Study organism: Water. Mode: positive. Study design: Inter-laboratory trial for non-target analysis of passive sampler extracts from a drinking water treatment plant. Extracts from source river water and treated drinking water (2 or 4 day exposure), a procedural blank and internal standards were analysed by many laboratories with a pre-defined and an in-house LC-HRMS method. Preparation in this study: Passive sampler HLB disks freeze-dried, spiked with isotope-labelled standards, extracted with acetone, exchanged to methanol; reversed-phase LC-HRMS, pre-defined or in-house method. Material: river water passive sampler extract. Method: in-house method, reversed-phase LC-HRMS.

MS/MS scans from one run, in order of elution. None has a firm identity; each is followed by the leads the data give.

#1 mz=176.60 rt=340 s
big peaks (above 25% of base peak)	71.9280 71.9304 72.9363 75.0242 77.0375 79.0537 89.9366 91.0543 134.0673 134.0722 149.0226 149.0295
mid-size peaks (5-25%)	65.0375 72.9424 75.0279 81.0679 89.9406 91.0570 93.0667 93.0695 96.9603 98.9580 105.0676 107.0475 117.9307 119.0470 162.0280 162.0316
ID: No confident match or formula.

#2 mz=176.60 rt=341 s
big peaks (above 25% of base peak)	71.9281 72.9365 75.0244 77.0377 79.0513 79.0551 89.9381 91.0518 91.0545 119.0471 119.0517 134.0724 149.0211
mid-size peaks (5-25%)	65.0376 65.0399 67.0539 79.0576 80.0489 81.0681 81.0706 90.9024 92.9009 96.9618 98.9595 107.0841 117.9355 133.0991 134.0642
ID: Unknown.

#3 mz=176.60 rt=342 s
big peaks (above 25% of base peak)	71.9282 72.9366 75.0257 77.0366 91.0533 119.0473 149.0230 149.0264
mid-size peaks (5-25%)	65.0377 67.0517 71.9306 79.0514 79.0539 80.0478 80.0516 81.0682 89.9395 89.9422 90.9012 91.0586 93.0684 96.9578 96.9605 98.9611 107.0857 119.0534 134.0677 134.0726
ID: No confident match or formula.

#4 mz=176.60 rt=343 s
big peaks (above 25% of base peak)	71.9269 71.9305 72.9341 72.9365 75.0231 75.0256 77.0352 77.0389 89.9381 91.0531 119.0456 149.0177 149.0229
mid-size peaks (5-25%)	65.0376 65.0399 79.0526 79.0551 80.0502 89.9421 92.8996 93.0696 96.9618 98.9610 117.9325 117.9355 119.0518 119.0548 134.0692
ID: No annotation.

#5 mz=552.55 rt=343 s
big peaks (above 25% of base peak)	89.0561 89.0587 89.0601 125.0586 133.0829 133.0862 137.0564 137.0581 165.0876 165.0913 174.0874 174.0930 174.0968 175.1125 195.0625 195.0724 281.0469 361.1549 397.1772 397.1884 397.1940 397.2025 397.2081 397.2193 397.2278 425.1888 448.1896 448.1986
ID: Small ions: 174.0874 C6H12N3O3+, 165.0913 C10H13O2+, 133.0862 C6H13O3+, 89.0601 C4H9O2+.

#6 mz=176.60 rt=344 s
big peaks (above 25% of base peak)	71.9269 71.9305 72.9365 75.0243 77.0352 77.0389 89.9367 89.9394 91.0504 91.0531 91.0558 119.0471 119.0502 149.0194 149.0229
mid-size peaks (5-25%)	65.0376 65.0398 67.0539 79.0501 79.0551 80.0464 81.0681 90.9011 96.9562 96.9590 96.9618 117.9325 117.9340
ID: Not annotated.

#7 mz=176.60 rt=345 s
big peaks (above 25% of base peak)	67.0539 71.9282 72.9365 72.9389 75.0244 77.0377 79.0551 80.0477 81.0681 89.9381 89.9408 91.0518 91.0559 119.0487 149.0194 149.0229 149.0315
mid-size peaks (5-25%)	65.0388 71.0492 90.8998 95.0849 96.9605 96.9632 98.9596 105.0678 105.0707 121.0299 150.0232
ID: Not annotated.

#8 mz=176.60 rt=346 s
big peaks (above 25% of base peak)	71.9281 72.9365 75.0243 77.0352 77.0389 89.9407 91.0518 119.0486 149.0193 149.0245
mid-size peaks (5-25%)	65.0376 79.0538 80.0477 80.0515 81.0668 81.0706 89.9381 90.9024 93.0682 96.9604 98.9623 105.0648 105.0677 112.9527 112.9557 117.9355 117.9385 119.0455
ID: No confident match or formula.

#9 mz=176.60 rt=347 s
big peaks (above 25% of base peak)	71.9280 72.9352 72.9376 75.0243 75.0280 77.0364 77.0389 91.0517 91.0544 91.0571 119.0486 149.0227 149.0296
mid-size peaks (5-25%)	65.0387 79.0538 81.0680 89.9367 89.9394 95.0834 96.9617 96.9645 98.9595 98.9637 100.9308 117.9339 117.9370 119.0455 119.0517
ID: Unknown.

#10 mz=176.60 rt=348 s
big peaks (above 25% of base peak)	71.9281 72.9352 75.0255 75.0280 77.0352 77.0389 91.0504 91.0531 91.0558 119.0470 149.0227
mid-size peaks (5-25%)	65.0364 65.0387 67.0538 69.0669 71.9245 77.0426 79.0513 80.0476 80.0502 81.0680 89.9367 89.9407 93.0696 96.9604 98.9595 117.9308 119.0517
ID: Not annotated.

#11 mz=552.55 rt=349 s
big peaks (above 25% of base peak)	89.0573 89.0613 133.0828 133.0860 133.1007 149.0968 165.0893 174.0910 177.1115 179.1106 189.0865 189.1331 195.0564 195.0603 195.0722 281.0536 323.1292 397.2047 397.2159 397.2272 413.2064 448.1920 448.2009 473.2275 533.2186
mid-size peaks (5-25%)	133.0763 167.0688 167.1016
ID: Small ions: 174.0910 C11H12NO+, 133.0860 C6H13O3+, 133.0763 C8H9N2+.

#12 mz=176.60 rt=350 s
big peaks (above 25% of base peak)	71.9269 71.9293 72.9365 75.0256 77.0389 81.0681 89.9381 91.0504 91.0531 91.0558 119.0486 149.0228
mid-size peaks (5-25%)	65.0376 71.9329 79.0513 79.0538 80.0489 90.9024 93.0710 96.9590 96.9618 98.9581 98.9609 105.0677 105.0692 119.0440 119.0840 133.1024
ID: No confident match or formula.

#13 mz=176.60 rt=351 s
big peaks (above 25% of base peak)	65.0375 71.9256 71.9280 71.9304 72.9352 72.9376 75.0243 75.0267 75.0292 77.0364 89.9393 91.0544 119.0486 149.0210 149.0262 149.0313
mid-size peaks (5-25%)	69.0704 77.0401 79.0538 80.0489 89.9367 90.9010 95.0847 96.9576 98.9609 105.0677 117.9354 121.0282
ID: Unknown.

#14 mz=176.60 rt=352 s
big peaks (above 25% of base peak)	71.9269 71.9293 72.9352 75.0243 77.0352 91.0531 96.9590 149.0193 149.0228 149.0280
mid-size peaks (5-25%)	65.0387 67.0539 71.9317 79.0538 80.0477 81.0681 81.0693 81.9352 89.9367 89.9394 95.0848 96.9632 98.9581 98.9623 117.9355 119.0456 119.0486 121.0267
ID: No annotation.

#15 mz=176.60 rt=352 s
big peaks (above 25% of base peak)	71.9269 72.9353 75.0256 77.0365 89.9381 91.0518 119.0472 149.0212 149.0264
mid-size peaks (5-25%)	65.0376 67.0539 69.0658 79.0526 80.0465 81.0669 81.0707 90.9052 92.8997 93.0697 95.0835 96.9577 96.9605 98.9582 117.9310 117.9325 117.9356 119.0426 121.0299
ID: Unassigned.
